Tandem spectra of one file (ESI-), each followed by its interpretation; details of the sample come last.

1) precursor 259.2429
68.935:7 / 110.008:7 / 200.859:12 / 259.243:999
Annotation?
Tentative composition C19H31-. May be an in-source fragment.

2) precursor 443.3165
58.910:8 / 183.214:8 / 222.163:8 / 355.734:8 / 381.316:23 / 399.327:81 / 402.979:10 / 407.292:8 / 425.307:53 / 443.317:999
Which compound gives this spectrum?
C28H43O4-; most likely C28H44O4 as [M-H]-. No structure assigned. Confidence 0.72.
Fragment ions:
- 381.316 C27H41O- (CH2O3 lost)
- 399.327 C27H43O2- (CO2 lost)
- 425.307 C28H41O3- (H2O lost)
- 443.317 precursor

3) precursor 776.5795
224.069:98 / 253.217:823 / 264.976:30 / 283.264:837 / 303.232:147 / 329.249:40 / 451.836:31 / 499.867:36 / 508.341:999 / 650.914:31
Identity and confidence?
Likely the lipid PC O-33:1 (C41H82NO7P, [M+HCOO]-). Confidence 0.79.
Fragment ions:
- 224.069 C7H15NO5P-
- 253.217 C16H29O2-
- 283.264 C18H35O2-
- 303.232 C20H31O2-
- 329.249 C22H33O2-
- 508.341 C25H51NO7P-

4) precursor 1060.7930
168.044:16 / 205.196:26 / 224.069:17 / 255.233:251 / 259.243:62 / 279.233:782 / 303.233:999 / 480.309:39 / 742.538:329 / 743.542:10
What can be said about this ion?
Likely the lipid PE 56:6 (C61H110NO8P, [M+HCOO]-). Confidence 0.74.
Fragment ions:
- 255.233 C16H31O2-
- 259.243 C19H31-
- 279.233 C18H31O2-
- 303.233 C20H31O2-
- 742.538 C41H77NO8P-

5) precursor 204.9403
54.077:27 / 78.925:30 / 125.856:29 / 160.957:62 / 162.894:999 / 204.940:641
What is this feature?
Likely inorganic or metal-containing ion. Confidence 0.65.

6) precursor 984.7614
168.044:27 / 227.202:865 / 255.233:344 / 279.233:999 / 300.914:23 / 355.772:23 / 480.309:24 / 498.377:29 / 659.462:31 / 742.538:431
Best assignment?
Tentative composition C56H107NO10P-. Likely class: Glycerophospholipids. Confidence 0.75.
Fragment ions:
- 227.202 C14H27O2-
- 255.233 C16H31O2-
- 279.233 C18H31O2-
- 742.538 C41H77NO8P-

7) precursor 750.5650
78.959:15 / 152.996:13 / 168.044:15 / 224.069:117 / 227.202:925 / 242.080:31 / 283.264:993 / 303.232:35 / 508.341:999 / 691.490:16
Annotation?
Likely the lipid LPC 30:0 (C38H78NO7P, [M+CH3COO]-). Confidence 0.82.
Fragment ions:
- 224.069 C7H15NO5P-
- 227.202 C14H27O2-
- 283.264 C18H35O2-
- 508.341 C25H51NO7P-

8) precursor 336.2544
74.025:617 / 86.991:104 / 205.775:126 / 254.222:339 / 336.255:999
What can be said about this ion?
Likely the lipid FA 18:2 amide of glycine (C20H35NO3, [M-H]-). Confidence 0.82.
Fragment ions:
- 74.025 C2H4NO2-
- 336.255 precursor

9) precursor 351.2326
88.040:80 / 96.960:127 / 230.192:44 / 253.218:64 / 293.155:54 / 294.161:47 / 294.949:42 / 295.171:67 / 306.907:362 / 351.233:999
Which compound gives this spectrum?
Mass differences fit C4H8 to 295.171.

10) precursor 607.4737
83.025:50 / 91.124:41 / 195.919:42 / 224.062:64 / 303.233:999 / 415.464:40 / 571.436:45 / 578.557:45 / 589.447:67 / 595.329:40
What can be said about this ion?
Tentative composition C40H63O4-. Confidence 0.81.
Fragment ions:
- 303.233 C20H31O2-

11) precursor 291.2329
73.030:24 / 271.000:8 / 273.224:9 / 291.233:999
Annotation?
C19H31O2-; most likely C19H32O2 as [M-H]-. No structure assigned. Confidence 0.85.
Fragment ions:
- 73.030 C3H5O2-
- 291.233 precursor

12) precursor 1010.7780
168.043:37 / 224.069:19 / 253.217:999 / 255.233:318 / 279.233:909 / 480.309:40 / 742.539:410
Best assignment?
Tentative composition C58H109NO10P-. Confidence 0.86.
Fragment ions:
- 253.217 C16H29O2-
- 255.233 C16H31O2-
- 279.233 C18H31O2-
- 742.539 C41H77NO8P-

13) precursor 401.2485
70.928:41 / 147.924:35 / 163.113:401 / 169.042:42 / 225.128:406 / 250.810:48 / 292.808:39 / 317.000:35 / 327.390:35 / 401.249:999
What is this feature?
Tentative composition C28H33O2-. Confidence 0.65.
Fragment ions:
- 163.113 C11H15O-
- 225.128 C16H17O-
- 401.249 precursor

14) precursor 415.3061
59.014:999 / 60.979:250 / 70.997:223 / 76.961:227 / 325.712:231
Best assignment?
C23H43O6-; most likely C23H44O6 as [M-H]-. No structure assigned. Confidence 0.71.
Fragment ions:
- 59.014 C2H3O2-

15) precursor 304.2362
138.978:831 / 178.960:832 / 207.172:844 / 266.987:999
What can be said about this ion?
The ion is C20H31O2-. The selected precursor is its M+1 isotope peak.
